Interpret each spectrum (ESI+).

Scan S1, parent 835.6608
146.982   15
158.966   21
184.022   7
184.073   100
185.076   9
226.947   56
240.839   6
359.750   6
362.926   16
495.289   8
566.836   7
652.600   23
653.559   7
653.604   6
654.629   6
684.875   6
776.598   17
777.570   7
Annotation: Best ion formula, uncertain: C47H93N2NaO6P+. This scan alone may not settle the call. Confidence 0.87. Retention 497 s.
Peak formulas, by exact mass: 776.598 C44H84NNaO6P+; 146.982 C2H5NaO4P+

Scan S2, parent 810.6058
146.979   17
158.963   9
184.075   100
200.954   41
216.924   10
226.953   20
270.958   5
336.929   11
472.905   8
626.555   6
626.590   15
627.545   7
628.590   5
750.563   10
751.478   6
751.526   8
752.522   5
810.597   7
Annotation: Likely the lipid PC 38:4 (C46H84NO8P, [M+H]+). This scan alone may not settle the call. Confidence 0.87. Retention 521 s.
Peak formulas, by exact mass: 810.597 C46H85NO8P+ (precursor); 752.522 C42H75NO8P+; 751.526 C43H76O8P+; 184.075 C12H10NO+

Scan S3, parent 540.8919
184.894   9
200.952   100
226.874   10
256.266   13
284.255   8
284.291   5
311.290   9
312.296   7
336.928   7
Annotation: Reads as inorganic or metal-containing ion. Confidence 0.80. Retention 509 s.

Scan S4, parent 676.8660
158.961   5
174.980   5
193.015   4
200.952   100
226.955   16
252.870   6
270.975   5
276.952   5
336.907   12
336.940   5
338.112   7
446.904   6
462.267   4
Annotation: Reads as inorganic or metal-containing ion. Confidence 0.80. Retention 507 s.

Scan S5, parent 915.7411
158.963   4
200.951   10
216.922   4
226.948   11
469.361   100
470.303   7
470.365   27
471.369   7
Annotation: Best ion formula, uncertain: C58H100NaO6+. This scan alone may not settle the call. Confidence 0.74. Retention 530 s.
Possible structures for C29H50O3 [2M+Na]+ (probability): 0.30 Tocopherylquinone, CC1=C(C)C(=O)C(CCC(C)(O)CCCC(C)CCCC(C)CCCC(C)C)=C(C)C1=O; 0.70 none of these
Peak formulas, by exact mass: 469.361 C29H50NaO3+

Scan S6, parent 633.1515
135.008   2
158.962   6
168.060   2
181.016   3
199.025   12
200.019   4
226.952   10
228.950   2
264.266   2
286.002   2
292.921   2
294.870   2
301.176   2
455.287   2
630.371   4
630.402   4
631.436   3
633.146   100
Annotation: Reads as siloxane background ion. This scan alone may not settle the call. Confidence 0.93. Retention 489 s.

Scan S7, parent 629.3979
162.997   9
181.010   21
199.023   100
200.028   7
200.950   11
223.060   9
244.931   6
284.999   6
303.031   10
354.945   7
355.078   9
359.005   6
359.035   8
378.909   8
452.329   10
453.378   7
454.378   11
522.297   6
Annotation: Best ion formula, uncertain: C35H58NaO8+. This scan alone may not settle the call. Confidence 0.75. Retention 489 s.
Peak formulas, by exact mass: 223.060 C11H11O5+; 181.010 C6H6NaO5+

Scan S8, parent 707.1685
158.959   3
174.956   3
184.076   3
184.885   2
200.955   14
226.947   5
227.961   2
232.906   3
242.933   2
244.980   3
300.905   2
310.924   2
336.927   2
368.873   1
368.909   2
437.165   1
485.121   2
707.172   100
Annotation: Reads as siloxane background ion. This scan alone may not settle the call. Confidence 0.93. Retention 515 s.

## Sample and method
Source given for the study: animalia
Mass spectrometer: maXis
Preparation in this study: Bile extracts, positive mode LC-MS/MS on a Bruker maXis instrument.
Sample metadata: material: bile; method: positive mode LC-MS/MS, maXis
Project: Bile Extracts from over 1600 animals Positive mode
